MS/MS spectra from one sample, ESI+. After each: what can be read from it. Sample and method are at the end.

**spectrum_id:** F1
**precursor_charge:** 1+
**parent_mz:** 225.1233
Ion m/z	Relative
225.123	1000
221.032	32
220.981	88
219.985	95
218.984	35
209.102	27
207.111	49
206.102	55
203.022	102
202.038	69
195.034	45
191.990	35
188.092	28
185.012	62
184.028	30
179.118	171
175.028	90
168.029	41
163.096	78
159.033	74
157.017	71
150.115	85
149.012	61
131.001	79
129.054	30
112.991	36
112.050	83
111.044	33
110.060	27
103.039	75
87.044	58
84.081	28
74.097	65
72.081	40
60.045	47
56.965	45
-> Neutral losses: CH2O2 to 179.118. Assigned ions: 179.118 C10H15N2O+, 103.039 C4H7O3+, 87.044 C4H7O2+, 74.097 C4H12N+, 72.081 C4H10N+, 60.045 C2H6NO+. Tentative composition C11H17N2O3+. Eluted at 0.3 min.

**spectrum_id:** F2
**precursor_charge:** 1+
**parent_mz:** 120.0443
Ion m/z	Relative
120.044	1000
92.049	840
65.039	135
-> Neutral losses: CO to 92.049. Fragment formulas: 92.049 C6H6N+, 65.039 C5H5+. Likely 2-Aminobenzoic acid, Nc1ccccc1C(=O)O or a close isomer (C7H7NO2, [M+H-H2O]+). (p = 0.75). Eluted at 1.7 min.
Structure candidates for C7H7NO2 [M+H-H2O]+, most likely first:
0.47 2-Aminobenzoic acid, Nc1ccccc1C(=O)O
0.53 none of these

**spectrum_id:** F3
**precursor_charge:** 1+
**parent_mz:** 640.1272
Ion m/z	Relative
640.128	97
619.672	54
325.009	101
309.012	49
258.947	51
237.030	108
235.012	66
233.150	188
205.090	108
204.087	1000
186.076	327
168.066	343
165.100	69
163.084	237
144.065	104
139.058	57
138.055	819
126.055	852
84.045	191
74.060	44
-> Low-mass fragments fit 168.066 C8H10NO3+, 144.065 C6H10NO3+, 138.055 C7H8NO2+, 126.055 C6H8NO2+, 84.045 C4H6NO+. No formula scored well. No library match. Eluted at 0.9 min.

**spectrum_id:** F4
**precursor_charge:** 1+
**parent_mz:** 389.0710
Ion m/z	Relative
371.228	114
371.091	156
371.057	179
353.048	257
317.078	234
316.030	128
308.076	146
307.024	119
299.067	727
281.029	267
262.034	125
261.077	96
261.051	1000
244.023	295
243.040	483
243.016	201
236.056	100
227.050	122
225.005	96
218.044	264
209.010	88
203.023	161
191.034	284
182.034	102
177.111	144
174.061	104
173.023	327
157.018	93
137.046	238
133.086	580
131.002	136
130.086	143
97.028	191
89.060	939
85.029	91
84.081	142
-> Low-mass fragments fit 137.046 C5H5N4O+, 130.086 C6H12NO2+, 97.028 C5H5O2+, 89.060 C4H9O2+, 85.029 C4H5O2+, 84.081 C5H10N+. No formula scored well. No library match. Eluted at 0.3 min.

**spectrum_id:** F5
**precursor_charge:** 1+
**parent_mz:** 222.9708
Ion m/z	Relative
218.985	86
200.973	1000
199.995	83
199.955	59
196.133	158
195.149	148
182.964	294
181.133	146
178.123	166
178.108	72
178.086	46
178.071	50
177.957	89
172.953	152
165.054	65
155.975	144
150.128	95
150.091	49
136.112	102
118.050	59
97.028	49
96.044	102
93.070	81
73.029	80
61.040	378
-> No formula scored well. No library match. Eluted at 0.2 min.

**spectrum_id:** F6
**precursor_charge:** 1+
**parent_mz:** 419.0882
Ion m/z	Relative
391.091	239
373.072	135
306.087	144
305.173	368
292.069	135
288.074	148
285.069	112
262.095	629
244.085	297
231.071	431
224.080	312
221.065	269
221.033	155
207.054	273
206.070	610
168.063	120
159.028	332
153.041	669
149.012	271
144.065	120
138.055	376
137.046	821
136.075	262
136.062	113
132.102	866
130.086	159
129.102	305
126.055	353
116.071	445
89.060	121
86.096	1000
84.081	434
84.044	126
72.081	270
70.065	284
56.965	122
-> Low-mass fragments fit 138.055 C7H8NO2+, 132.102 C6H14NO2+, 129.102 C6H13N2O+, 126.055 C6H8NO2+, 116.071 C5H10NO2+, 86.096 C5H12N+, 84.081 C5H10N+, 70.065 C4H8N+. No formula scored well. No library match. Eluted at 0.4 min.

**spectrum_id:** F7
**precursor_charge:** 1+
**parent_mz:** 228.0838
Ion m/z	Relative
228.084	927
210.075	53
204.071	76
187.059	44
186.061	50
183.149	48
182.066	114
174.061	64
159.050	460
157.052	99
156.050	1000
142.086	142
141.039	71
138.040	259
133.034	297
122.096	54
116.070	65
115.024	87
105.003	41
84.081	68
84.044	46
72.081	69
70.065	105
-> Composition C8H15NNaO5+; not identified further. This ion alone may not settle the call. Eluted at 0.3 min.

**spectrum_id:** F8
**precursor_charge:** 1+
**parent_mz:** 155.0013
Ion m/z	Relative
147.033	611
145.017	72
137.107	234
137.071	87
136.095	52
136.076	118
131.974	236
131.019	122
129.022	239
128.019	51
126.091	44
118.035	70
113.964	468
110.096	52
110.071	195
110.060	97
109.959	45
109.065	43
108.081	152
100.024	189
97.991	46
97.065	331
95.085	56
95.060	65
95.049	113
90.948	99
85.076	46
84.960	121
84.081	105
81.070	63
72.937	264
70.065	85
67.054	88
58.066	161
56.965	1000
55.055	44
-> No formula scored well. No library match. Eluted at 0.4 min.

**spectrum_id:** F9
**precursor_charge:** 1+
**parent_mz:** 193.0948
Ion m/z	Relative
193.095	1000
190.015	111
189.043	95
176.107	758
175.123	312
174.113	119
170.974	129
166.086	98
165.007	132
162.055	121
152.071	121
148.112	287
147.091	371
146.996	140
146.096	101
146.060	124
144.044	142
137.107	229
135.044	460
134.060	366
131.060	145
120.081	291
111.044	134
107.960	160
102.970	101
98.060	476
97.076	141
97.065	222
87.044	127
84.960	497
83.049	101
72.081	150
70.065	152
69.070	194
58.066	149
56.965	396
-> Composition C8H14N2NaO2+; not identified further. This ion alone may not settle the call. Eluted at 0.6 min.

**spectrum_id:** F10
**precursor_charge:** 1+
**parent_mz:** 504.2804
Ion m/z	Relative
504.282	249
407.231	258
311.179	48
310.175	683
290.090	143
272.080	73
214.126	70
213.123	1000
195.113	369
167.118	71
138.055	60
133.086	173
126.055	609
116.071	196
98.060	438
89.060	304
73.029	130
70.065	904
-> Fragments: 213.123 C10H17N2O3+, 70.065 C4H8N+. Likely O=C(O)C1CCCN1C(=O)C1CCCN1C(=O)C1CCCN1C(=O)C1CCCN1C(=O)C1CCCN1 or a close isomer (C25H37N5O6, [M+H]+). (p = 0.77). Eluted at 1.0 min.
Structure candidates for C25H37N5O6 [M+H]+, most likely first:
0.77 O=C(O)C1CCCN1C(=O)C1CCCN1C(=O)C1CCCN1C(=O)C1CCCN1C(=O)C1CCCN1
0.23 none of these

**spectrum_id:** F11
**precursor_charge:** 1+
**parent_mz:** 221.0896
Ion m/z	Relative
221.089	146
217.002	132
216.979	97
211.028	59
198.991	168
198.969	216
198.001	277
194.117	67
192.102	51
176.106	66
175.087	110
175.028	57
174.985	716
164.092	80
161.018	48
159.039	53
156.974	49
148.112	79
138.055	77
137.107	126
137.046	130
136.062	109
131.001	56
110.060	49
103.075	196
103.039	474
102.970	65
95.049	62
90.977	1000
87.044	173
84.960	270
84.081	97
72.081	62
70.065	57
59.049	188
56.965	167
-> Tentative composition C9H14N2NaO3+. This ion alone may not settle the call. Much of the strong signal is not assigned to this ion. Eluted at 0.9 min.

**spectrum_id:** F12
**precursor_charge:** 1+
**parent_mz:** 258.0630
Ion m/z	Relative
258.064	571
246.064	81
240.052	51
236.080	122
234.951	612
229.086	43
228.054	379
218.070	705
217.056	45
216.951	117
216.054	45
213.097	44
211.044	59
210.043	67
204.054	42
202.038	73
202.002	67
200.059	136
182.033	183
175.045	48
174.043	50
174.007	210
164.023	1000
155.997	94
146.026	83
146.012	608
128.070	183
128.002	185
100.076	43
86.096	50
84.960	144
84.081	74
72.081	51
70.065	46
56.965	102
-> Probably not a sample metabolite as such: calcium adduct ion, CaC9H16NO5+. (p = 0.90). Eluted at 0.4 min.

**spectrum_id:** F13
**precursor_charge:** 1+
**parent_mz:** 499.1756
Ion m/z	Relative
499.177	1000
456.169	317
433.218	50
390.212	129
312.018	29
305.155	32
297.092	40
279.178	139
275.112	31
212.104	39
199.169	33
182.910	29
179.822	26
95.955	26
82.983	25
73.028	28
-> Neutral losses: HNCO to 456.169. Low-mass fragments fit 73.028 C3H5O2+. No formula scored well. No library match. Eluted at 0.9 min.

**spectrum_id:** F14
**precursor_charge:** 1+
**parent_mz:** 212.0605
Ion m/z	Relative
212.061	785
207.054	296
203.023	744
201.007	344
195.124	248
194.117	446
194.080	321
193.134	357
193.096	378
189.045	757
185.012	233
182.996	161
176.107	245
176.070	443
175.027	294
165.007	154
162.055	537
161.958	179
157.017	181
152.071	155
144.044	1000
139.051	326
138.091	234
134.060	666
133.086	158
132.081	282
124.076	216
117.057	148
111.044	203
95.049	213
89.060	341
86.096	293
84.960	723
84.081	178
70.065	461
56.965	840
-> Low-mass fragments fit 152.071 C8H10NO2+, 138.091 C8H12NO+, 132.081 C9H10N+, 89.060 C4H9O2+, 86.096 C5H12N+, 84.081 C5H10N+, 70.065 C4H8N+. No formula scored well. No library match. Eluted at 0.7 min.

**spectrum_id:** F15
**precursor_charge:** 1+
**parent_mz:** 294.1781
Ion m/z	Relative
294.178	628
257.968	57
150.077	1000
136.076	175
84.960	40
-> No formula scored well. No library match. Eluted at 1.5 min.

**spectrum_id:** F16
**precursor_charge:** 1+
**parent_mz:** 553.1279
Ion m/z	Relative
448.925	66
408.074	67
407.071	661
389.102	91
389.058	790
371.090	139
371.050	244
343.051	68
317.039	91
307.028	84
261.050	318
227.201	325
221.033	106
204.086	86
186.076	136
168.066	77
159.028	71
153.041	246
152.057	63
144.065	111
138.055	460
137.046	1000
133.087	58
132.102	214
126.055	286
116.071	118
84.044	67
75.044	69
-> Neutral losses: C6H10O4 to 407.071. Low-mass fragments fit 144.065 C6H10NO3+, 138.055 C7H8NO2+, 137.046 C5H5N4O+, 132.102 C6H14NO2+, 126.055 C6H8NO2+, 116.071 C5H10NO2+, 84.044 C4H6NO+, 75.044 C3H7O2+. No formula scored well. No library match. Eluted at 0.4 min.

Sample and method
Organism or sample type: Homo sapiens
MS platform: Q Exactive
Study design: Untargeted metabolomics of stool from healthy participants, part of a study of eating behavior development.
Extract: ethanol-water (9:1)
Material: stool
Clinical group: healthy
Method: C18 RP-UHPLC, Q Exactive, positive mode
Study: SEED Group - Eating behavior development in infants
Tags: Metabolomics
Repository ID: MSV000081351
